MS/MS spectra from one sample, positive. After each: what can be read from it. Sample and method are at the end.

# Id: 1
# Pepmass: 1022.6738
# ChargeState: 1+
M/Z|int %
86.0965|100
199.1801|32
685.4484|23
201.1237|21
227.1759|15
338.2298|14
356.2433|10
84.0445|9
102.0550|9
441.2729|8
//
Likely formula C52H91N7O13 ([M+H]+, ion C52H92N7O13+). tR 5.7 min.
Peak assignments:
84.0445: C4H6NO+
86.0965: C5H12N+
102.0550: C4H8NO2+
199.1801: C11H23N2O+
201.1237: C9H17N2O3+
227.1759: C12H23N2O2+
Structure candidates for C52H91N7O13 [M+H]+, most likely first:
Surfactin B, CC(C)CCCCCCCCC1CC(=O)NC(CCC(=O)O)C(=O)NC(CC(C)C)C(=O)NC(CC(C)C)C(=O)NC(C(C)C)C(=O)NC(CC(=O)O)C(=O)NC(CC(C)C)C(=O)NC(CC(C)C)C(=O)O1 (0.30)
CCC(C)CCCCCCCC1CC(=O)NC(CCC(=O)O)C(=O)NC(CC(C)C)C(=O)NC(CC(C)C)C(=O)NC(C(C)C)C(=O)NC(CC(=O)O)C(=O)NC(CC(C)C)C(=O)NC(CC(C)C)C(=O)O1 (0.13)
CCC(C)C1NC(=O)C(CC(C)C)NC(=O)C(CC(=O)O)NC(=O)C(C(C)C)NC(=O)C(CC(C)C)NC(=O)C(CC(C)C)NC(=O)C(CCC(=O)O)NC(=O)CC(CCCCCCCCC(C)C)OC1=O (0.12)
Surfactin, CCCCCCCCCCCC1CC(=O)NC(CCC(=O)O)C(=O)NC(CC(C)C)C(=O)NC(CC(C)C)C(=O)NC(C(C)C)C(=O)NC(CC(=O)O)C(=O)NC(CC(C)C)C(=O)NC(CC(C)C)C(=O)O1 (0.10)
other (0.35)

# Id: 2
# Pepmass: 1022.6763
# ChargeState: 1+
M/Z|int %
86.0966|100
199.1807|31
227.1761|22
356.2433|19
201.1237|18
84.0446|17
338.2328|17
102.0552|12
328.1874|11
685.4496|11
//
Likely formula C52H91N7O13 ([M+H]+, ion C52H92N7O13+). tR 5.7 min.
Peak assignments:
84.0446: C4H6NO+
86.0966: C5H12N+
102.0552: C4H8NO2+
199.1807: C11H23N2O+
201.1237: C9H17N2O3+
227.1761: C12H23N2O2+
Structure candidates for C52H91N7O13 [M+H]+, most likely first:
Surfactin B, CC(C)CCCCCCCCC1CC(=O)NC(CCC(=O)O)C(=O)NC(CC(C)C)C(=O)NC(CC(C)C)C(=O)NC(C(C)C)C(=O)NC(CC(=O)O)C(=O)NC(CC(C)C)C(=O)NC(CC(C)C)C(=O)O1 (0.30)
CCC(C)CCCCCCCC1CC(=O)NC(CCC(=O)O)C(=O)NC(CC(C)C)C(=O)NC(CC(C)C)C(=O)NC(C(C)C)C(=O)NC(CC(=O)O)C(=O)NC(CC(C)C)C(=O)NC(CC(C)C)C(=O)O1 (0.17)
CCC(C)C1NC(=O)C(CC(C)C)NC(=O)C(CC(=O)O)NC(=O)C(C(C)C)NC(=O)C(CC(C)C)NC(=O)C(CC(C)C)NC(=O)C(CCC(=O)O)NC(=O)CC(CCCCCCCCC(C)C)OC1=O (0.16)
Surfactin, CCCCCCCCCCCC1CC(=O)NC(CCC(=O)O)C(=O)NC(CC(C)C)C(=O)NC(CC(C)C)C(=O)NC(C(C)C)C(=O)NC(CC(=O)O)C(=O)NC(CC(C)C)C(=O)NC(CC(C)C)C(=O)O1 (0.09)
other (0.28)

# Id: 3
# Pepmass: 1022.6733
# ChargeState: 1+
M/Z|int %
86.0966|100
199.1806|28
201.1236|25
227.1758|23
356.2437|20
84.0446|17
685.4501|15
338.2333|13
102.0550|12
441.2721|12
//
Likely formula C52H91N7O13 ([M+H]+, ion C52H92N7O13+). tR 5.7 min.
Peak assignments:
84.0446: C4H6NO+
86.0966: C5H12N+
102.0550: C4H8NO2+
199.1806: C11H23N2O+
201.1236: C9H17N2O3+
227.1758: C12H23N2O2+
Structure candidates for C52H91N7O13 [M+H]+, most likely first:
Surfactin B, CC(C)CCCCCCCCC1CC(=O)NC(CCC(=O)O)C(=O)NC(CC(C)C)C(=O)NC(CC(C)C)C(=O)NC(C(C)C)C(=O)NC(CC(=O)O)C(=O)NC(CC(C)C)C(=O)NC(CC(C)C)C(=O)O1 (0.30)
CCC(C)CCCCCCCC1CC(=O)NC(CCC(=O)O)C(=O)NC(CC(C)C)C(=O)NC(CC(C)C)C(=O)NC(C(C)C)C(=O)NC(CC(=O)O)C(=O)NC(CC(C)C)C(=O)NC(CC(C)C)C(=O)O1 (0.17)
CCC(C)C1NC(=O)C(CC(C)C)NC(=O)C(CC(=O)O)NC(=O)C(C(C)C)NC(=O)C(CC(C)C)NC(=O)C(CC(C)C)NC(=O)C(CCC(=O)O)NC(=O)CC(CCCCCCCCC(C)C)OC1=O (0.16)
Surfactin, CCCCCCCCCCCC1CC(=O)NC(CCC(=O)O)C(=O)NC(CC(C)C)C(=O)NC(CC(C)C)C(=O)NC(C(C)C)C(=O)NC(CC(=O)O)C(=O)NC(CC(C)C)C(=O)NC(CC(C)C)C(=O)O1 (0.09)
other (0.28)

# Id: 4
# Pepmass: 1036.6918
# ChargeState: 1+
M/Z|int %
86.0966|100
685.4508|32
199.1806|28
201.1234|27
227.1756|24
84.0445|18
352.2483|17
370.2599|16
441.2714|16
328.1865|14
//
Likely formula C53H93N7O13 ([M+H]+, ion C53H94N7O13+). tR 5.8 min.
Peak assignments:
84.0445: C4H6NO+
86.0966: C5H12N+
199.1806: C11H23N2O+
201.1234: C9H17N2O3+
227.1756: C12H23N2O2+
Structure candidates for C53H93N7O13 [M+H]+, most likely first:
Surfactin C, CC(C)CCCCCCCCCC1CC(O)=NC(CCC(=O)O)C(O)=NC(CC(C)C)C(O)=NC(CC(C)C)C(O)=NC(C(C)C)C(O)=NC(CC(=O)O)C(O)=NC(CC(C)C)C(O)=NC(CC(C)C)C(=O)O1 (0.30)
CCCCCCCCCCCCC1CC(=O)NC(CCC(=O)O)C(=O)NC(CC(C)C)C(=O)NC(CC(C)C)C(=O)NC(C(C)C)C(=O)NC(CC(=O)O)C(=O)NC(CC(C)C)C(=O)NC(CC(C)C)C(=O)O1 (0.15)
CC(C)CCCCCCCCCCC1OC(=O)C(CC(C)C)NC(=O)C(CC(C)C)NC(=O)C(CC(=O)O)NC(=O)C(C(C)C)NC(=O)C(CC(C)C)NC(=O)C(CC(C)C)NC(=O)C(CCC(=O)O)NC1=O (0.07)
CCC(C)CCCCCCCCC1CC(O)=NC(CCC(=O)O)C(O)=NC(CC(C)C)C(O)=NC(CC(C)C)C(O)=NC(C(C)C)C(O)=NC(CC(=O)O)C(O)=NC(CC(C)C)C(O)=NC(CC(C)C)C(=O)O1 (0.06)
CCC(C)CCCCCCCCC1CC(=O)NC(CCC(=O)O)C(=O)NC(CC(C)C)C(=O)NC(CC(C)C)C(=O)NC(C(C)C)C(=O)NC(CC(=O)O)C(=O)NC(CC(C)C)C(=O)NC(C(C)CC)C(=O)O1 (0.05)
other (0.37)

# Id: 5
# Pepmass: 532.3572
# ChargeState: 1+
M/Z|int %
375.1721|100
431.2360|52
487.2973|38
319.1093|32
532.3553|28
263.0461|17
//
Neutral losses: C2H7N to 487.2973. Ranked ion formulas (unconfirmed): C30H50N3O3S+ (100% of fragment height). tR 5.8 min.

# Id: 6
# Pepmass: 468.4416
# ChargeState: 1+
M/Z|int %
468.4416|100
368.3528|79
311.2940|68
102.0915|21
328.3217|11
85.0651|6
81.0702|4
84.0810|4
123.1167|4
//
Likely CCCCCCCCCCCCCCCCCC(=O)OCCN1C(C)(C)CC(O)CC1(C)C or a close isomer (C29H57NO3, [M+H]+). tR 5.9 min.
Peak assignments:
81.0702: C6H9+
84.0810: C5H10N+
85.0651: C5H9O+
102.0915: C5H12NO+
123.1167: C9H15+
311.2940: C20H39O2+
328.3217: C20H42NO2+
368.3528: C23H46NO2+
468.4416: precursor
Structure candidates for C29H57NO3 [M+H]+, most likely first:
CCCCCCCCCCCCCCCCCC(=O)OCCN1C(C)(C)CC(O)CC1(C)C (0.71)
other (0.29)

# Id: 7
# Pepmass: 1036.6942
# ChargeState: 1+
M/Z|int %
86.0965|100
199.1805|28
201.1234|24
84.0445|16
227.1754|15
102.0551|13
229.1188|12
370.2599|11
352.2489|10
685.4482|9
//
Likely formula C53H93N7O13 ([M+H]+, ion C53H94N7O13+). tR 5.9 min.
Peak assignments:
84.0445: C4H6NO+
86.0965: C5H12N+
102.0551: C4H8NO2+
199.1805: C11H23N2O+
201.1234: C9H17N2O3+
227.1754: C12H23N2O2+
Structure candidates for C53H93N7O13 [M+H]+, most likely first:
Surfactin C, CC(C)CCCCCCCCCC1CC(O)=NC(CCC(=O)O)C(O)=NC(CC(C)C)C(O)=NC(CC(C)C)C(O)=NC(C(C)C)C(O)=NC(CC(=O)O)C(O)=NC(CC(C)C)C(O)=NC(CC(C)C)C(=O)O1 (0.30)
CCCCCCCCCCCCC1CC(=O)NC(CCC(=O)O)C(=O)NC(CC(C)C)C(=O)NC(CC(C)C)C(=O)NC(C(C)C)C(=O)NC(CC(=O)O)C(=O)NC(CC(C)C)C(=O)NC(CC(C)C)C(=O)O1 (0.15)
CC(C)CCCCCCCCCCC1OC(=O)C(CC(C)C)NC(=O)C(CC(C)C)NC(=O)C(CC(=O)O)NC(=O)C(C(C)C)NC(=O)C(CC(C)C)NC(=O)C(CC(C)C)NC(=O)C(CCC(=O)O)NC1=O (0.07)
CCC(C)CCCCCCCCC1CC(O)=NC(CCC(=O)O)C(O)=NC(CC(C)C)C(O)=NC(CC(C)C)C(O)=NC(C(C)C)C(O)=NC(CC(=O)O)C(O)=NC(CC(C)C)C(O)=NC(CC(C)C)C(=O)O1 (0.06)
CCC(C)CCCCCCCCC1CC(=O)NC(CCC(=O)O)C(=O)NC(CC(C)C)C(=O)NC(CC(C)C)C(=O)NC(C(C)C)C(=O)NC(CC(=O)O)C(=O)NC(CC(C)C)C(=O)NC(C(C)CC)C(=O)O1 (0.05)
other (0.37)

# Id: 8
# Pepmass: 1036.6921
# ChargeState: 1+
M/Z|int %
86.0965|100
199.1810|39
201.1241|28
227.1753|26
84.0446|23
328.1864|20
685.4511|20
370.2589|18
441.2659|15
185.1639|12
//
Likely formula C53H93N7O13 ([M+H]+, ion C53H94N7O13+). tR 5.9 min.
Peak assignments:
84.0446: C4H6NO+
86.0965: C5H12N+
199.1810: C11H23N2O+
201.1241: C9H17N2O3+
227.1753: C12H23N2O2+
Structure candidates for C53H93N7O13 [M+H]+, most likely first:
Surfactin C, CC(C)CCCCCCCCCC1CC(O)=NC(CCC(=O)O)C(O)=NC(CC(C)C)C(O)=NC(CC(C)C)C(O)=NC(C(C)C)C(O)=NC(CC(=O)O)C(O)=NC(CC(C)C)C(O)=NC(CC(C)C)C(=O)O1 (0.30)
CCCCCCCCCCCCC1CC(=O)NC(CCC(=O)O)C(=O)NC(CC(C)C)C(=O)NC(CC(C)C)C(=O)NC(C(C)C)C(=O)NC(CC(=O)O)C(=O)NC(CC(C)C)C(=O)NC(CC(C)C)C(=O)O1 (0.08)
CCC(C)CCCCCCCCC1CC(O)=NC(CCC(=O)O)C(O)=NC(CC(C)C)C(O)=NC(CC(C)C)C(O)=NC(C(C)C)C(O)=NC(CC(=O)O)C(O)=NC(CC(C)C)C(O)=NC(CC(C)C)C(=O)O1 (0.07)
CCC(C)CCCCCCCCC1CC(=O)NC(CCC(=O)O)C(=O)NC(CC(C)C)C(=O)NC(CC(C)C)C(=O)NC(C(C)C)C(=O)NC(CC(=O)O)C(=O)NC(CC(C)C)C(=O)NC(C(C)CC)C(=O)O1 (0.05)
[Ile7]-surfactin, CCC(C)C1NC(=O)C(CC(C)C)NC(=O)C(CC(=O)O)NC(=O)C(C(C)C)NC(=O)C(CC(C)C)NC(=O)C(CC(C)C)NC(=O)C(CCC(=O)O)NC(=O)CC(CCCCCCCCCC(C)C)OC1=O (0.04)
other (0.46)

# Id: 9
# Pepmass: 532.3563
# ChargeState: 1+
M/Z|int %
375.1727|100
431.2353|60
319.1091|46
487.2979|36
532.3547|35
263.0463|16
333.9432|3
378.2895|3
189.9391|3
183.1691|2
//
Neutral losses: C2H7N to 487.2979. Ranked ion formulas (unconfirmed): C31H51NO4P+ (88% of fragment height). tR 5.9 min.

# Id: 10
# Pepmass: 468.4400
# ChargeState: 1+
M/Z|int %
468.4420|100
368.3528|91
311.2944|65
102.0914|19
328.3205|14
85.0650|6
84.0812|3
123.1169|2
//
Likely CCCCCCCCCCCCCCCCCC(=O)OCCN1C(C)(C)CC(O)CC1(C)C or a close isomer (C29H57NO3, [M+H]+). tR 6.0 min.
Peak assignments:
85.0650: C5H9O+
102.0914: C5H12NO+
311.2944: C20H39O2+
328.3205: C20H42NO2+
368.3528: C23H46NO2+
468.4420: precursor
Structure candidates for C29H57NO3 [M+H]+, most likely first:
CCCCCCCCCCCCCCCCCC(=O)OCCN1C(C)(C)CC(O)CC1(C)C (0.71)
other (0.29)

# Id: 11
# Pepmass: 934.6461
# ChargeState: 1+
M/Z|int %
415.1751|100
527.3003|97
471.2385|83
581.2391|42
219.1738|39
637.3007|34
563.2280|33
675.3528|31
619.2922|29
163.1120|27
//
Tentatively CC(C)(C)c1cc(CCC(=O)OCC(CO)(COC(=O)CCc2cc(C(C)(C)C)c(O)c(C(C)(C)C)c2)COC(=O)CCc2cc(C(C)(C)C)c(O)c(C(C)(C)C)c2)cc(C(C)(C)C)c1O (C56H84O10, [M+NH4]+). tR 6.0 min.
Peak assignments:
163.1120: C11H15O+
219.1738: C15H23O+
415.1751: C23H27O7+
471.2385: C27H35O7+
527.3003: C31H43O7+
581.2391: C32H37O10+
637.3007: C36H45O10+
Structure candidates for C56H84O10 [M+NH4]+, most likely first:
CC(C)(C)c1cc(CCC(=O)OCC(CO)(COC(=O)CCc2cc(C(C)(C)C)c(O)c(C(C)(C)C)c2)COC(=O)CCc2cc(C(C)(C)C)c(O)c(C(C)(C)C)c2)cc(C(C)(C)C)c1O (0.68)
other (0.32)

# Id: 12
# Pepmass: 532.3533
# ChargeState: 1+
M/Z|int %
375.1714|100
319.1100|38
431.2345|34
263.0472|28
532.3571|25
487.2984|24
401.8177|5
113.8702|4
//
Neutral losses: C2H7N to 487.2984. Ranked ion formulas (unconfirmed): C33H46N3O3+ (88% of fragment height). tR 6.0 min.

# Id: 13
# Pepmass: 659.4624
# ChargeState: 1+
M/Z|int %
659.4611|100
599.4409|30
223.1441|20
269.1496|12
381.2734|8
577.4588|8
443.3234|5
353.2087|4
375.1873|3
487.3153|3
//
Likely formula C36H64N2O7 ([M+Na]+, ion C36H64N2NaO7+). tR 6.0 min.
Peak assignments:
223.1441: C12H19N2O2+
375.1873: C18H28N2NaO5+
443.3234: C25H44N2NaO3+
487.3153: C26H44N2NaO5+
599.4409: C34H60N2NaO5+
659.4611: precursor

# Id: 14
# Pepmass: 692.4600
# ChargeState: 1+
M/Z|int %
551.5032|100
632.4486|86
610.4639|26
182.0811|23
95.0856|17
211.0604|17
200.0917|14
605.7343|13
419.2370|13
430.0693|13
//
Small ions: 95.0856 C7H11+. tR 6.2 min.

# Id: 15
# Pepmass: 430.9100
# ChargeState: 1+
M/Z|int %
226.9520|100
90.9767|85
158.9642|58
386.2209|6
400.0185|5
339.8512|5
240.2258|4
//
Likely inorganic or metal-containing ion. tR 6.2 min.

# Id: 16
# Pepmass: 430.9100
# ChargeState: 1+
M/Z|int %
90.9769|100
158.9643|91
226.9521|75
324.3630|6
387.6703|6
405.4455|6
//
Likely inorganic or metal-containing ion. tR 6.3 min.

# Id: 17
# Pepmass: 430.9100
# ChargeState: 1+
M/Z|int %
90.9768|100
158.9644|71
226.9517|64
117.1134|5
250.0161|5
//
Likely inorganic or metal-containing ion. tR 6.4 min.

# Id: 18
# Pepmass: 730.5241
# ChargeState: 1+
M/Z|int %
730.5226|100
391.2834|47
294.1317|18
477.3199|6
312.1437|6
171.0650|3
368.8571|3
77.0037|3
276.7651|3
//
Ranked ion formulas (unconfirmed): C43H72NO8+ (78% of fragment height). tR 6.5 min.

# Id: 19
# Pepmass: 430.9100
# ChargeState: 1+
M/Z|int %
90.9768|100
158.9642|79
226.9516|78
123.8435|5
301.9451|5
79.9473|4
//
Likely inorganic or metal-containing ion. tR 6.5 min.

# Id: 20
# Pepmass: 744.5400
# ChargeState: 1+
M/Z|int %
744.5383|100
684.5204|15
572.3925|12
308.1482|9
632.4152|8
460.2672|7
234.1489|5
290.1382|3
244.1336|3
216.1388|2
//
Neutral losses: C2H4O2 to 684.5204. Ranked ion formulas (unconfirmed): C44H74NO8+ (80% of fragment height); C42H75NNaO8+ (87% of fragment height). tR 6.5 min.

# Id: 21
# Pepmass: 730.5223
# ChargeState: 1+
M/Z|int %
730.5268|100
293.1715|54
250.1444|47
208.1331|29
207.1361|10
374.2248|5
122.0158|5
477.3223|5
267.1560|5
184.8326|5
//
Ranked ion formulas (unconfirmed): C41H73NNaO8+ (88% of fragment height). tR 6.6 min.

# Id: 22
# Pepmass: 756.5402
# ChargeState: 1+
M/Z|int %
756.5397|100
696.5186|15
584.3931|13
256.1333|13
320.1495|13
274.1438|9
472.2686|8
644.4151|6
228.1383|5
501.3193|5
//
Neutral losses: C2H4O2 to 696.5186. Ranked ion formulas (unconfirmed): C45H74NO8+ (100% of fragment height); C38H79NO11P+ (100% of fragment height). tR 6.7 min.

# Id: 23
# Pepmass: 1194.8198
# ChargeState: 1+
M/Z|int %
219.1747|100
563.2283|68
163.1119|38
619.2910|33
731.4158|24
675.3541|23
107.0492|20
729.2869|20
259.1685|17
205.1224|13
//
[M+NH4]+ of C73H108O12, probably Antioxidant 1010, CC(C)(C)c1cc(CCC(=O)OCC(COC(=O)CCc2cc(C(C)(C)C)c(O)c(C(C)(C)C)c2)(COC(=O)CCc2cc(C(C)(C)C)c(O)c(C(C)(C)C)c2)COC(=O)CCc2cc(C(C)(C)C)c(O)c(C(C)(C)C)c2)cc(C(C)(C)C)c1O. tR 6.7 min.
Peak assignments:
107.0492: C7H7O+ hydroxybenzyl
163.1119: C11H15O+
205.1224: C13H17O2+
219.1747: C15H23O+ (piece *Cc1cc(C(C)(C)C)c(O)c(C(C)(C)C)c1)
259.1685: C17H23O2+
675.3541: C40H51O9+
729.2869: C41H45O12+
731.4158: C44H59O9+
Structure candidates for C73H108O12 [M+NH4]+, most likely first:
Antioxidant 1010, CC(C)(C)c1cc(CCC(=O)OCC(COC(=O)CCc2cc(C(C)(C)C)c(O)c(C(C)(C)C)c2)(COC(=O)CCc2cc(C(C)(C)C)c(O)c(C(C)(C)C)c2)COC(=O)CCc2cc(C(C)(C)C)c(O)c(C(C)(C)C)c2)cc(C(C)(C)C)c1O (0.85)
other (0.15)

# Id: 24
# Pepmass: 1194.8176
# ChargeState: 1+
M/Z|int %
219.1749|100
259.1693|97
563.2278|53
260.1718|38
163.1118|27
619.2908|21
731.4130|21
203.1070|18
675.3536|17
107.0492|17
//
[M+NH4]+ of C73H108O12, probably Antioxidant 1010, CC(C)(C)c1cc(CCC(=O)OCC(COC(=O)CCc2cc(C(C)(C)C)c(O)c(C(C)(C)C)c2)(COC(=O)CCc2cc(C(C)(C)C)c(O)c(C(C)(C)C)c2)COC(=O)CCc2cc(C(C)(C)C)c(O)c(C(C)(C)C)c2)cc(C(C)(C)C)c1O. This ion alone may not settle the call. tR 6.7 min.
Peak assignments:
107.0492: C7H7O+ hydroxybenzyl
163.1118: C11H15O+
203.1070: C13H15O2+
219.1749: C15H23O+ (piece *Cc1cc(C(C)(C)C)c(O)c(C(C)(C)C)c1)
259.1693: C17H23O2+
675.3536: C40H51O9+
731.4130: C44H59O9+

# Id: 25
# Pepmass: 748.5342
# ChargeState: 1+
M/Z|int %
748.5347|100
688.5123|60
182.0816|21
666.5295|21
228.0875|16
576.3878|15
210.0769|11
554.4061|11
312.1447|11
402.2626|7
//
Ion formula probably C41H75NNaO9+. tR 6.7 min.
Peak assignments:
182.0816: C9H12NO3+
210.0769: C10H12NO4+
228.0875: C10H14NO5+
576.3878: C31H55NNaO7+
688.5123: C39H71NNaO7+
748.5347: precursor

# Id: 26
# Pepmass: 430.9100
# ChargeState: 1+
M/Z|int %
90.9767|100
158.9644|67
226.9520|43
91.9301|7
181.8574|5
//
Likely inorganic or metal-containing ion. tR 6.8 min.

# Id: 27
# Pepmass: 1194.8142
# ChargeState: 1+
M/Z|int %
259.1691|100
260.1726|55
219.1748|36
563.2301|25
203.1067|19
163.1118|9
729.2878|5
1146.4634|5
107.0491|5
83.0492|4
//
[M+NH4]+ of C73H108O12, probably Antioxidant 1010, CC(C)(C)c1cc(CCC(=O)OCC(COC(=O)CCc2cc(C(C)(C)C)c(O)c(C(C)(C)C)c2)(COC(=O)CCc2cc(C(C)(C)C)c(O)c(C(C)(C)C)c2)COC(=O)CCc2cc(C(C)(C)C)c(O)c(C(C)(C)C)c2)cc(C(C)(C)C)c1O. This ion alone may not settle the call. tR 6.8 min.
Peak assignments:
83.0492: C5H7O+
107.0491: C7H7O+ hydroxybenzyl
163.1118: C11H15O+
203.1067: C13H15O2+
219.1748: C15H23O+ (piece *Cc1cc(C(C)(C)C)c(O)c(C(C)(C)C)c1)
259.1691: C17H23O2+
729.2878: C41H45O12+

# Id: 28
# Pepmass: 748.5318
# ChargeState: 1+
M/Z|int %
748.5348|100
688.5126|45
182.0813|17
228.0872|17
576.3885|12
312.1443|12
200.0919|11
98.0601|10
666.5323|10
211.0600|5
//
Ion formula probably C41H75NNaO9+. tR 6.8 min.
Peak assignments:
98.0601: C5H8NO+
182.0813: C9H12NO3+
200.0919: C9H14NO4+
211.0600: C10H11O5+
228.0872: C10H14NO5+
576.3885: C31H55NNaO7+
688.5126: C39H71NNaO7+
748.5348: precursor

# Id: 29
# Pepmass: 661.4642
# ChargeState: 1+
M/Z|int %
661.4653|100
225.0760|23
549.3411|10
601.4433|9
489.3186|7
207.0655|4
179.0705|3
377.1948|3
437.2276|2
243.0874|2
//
Ion formula probably C37H66NaO8+. tR 6.8 min.
Peak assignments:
179.0705: C10H11O3+
207.0655: C11H11O4+
225.0760: C11H13O5+
243.0874: C11H15O6+
377.1948: C19H30NaO6+
489.3186: C27H46NaO6+
549.3411: C29H50NaO8+
601.4433: C35H62NaO6+
661.4653: precursor

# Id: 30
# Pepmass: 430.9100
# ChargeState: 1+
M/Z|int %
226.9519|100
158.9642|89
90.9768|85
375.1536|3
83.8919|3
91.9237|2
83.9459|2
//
Likely inorganic or metal-containing ion. tR 6.8 min.

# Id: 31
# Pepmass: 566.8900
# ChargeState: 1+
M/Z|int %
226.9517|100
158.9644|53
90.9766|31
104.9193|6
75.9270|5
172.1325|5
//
Likely inorganic or metal-containing ion. tR 6.9 min.

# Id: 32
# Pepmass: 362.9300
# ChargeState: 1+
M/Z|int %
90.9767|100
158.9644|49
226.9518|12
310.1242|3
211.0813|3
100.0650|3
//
Likely salt cluster ion: C2H9O10SNa6+. tR 7.0 min.

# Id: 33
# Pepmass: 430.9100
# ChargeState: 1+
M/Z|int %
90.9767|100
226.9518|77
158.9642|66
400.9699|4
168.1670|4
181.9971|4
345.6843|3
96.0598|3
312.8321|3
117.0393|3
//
Likely inorganic or metal-containing ion. tR 7.0 min.

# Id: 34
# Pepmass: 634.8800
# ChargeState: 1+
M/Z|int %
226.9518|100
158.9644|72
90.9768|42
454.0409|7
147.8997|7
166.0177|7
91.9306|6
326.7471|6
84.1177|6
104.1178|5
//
Likely inorganic or metal-containing ion. tR 7.1 min.

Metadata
Organism or sample type: Bacillus subtilis
Mass spectrometer: Q Exactive
Run details: strain: NCBI 3610; genotype: wild type; material: whole cells; medium: LB
Title: Bacilus subtilis fungus interaction II
